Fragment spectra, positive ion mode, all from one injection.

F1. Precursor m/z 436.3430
57.0725; 30
88.1132; 175
102.1284; 40
149.0225; 764 "C8H5O3+"
167.0383; 204
279.1574; 306 "C16H23O4+"
383.3324; 52
391.2899; 790
436.3430; 999 "C26H46NO4+ precursor"
Call: Ion formula C26H46NO4+; adduct and structure open. (p = 0.97). RT = 570 s

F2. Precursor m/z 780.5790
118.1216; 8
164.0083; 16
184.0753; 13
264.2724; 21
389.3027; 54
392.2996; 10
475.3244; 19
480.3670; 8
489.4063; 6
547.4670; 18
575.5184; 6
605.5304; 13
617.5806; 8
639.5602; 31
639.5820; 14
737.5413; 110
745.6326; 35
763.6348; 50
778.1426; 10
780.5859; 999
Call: Losses from the precursor: C2H8NO4P to 639.5602. Low-mass fragments fit 118.1216 C6H16NO+. RT = 497 s

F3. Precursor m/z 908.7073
577.5231; 15 "C37H69O4+"
591.5303; 6
601.5178; 6
609.4509; 6 "C32H66O8P+"
611.4651; 8 "C32H68O8P+"
635.5203; 10
703.6606; 16
725.6377; 59
849.6329; 100 "C48H91NaO8P+ (loss of C3H9N)"
891.7056; 103
908.7084; 999 "C51H100NNaO8P+ precursor"
Call: C51H100NNaO8P+; most likely C51H100NO8P as [M+Na]+. No structure assigned. (p = 0.75). RT = 581 s

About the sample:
Run type: pooled QC
Study: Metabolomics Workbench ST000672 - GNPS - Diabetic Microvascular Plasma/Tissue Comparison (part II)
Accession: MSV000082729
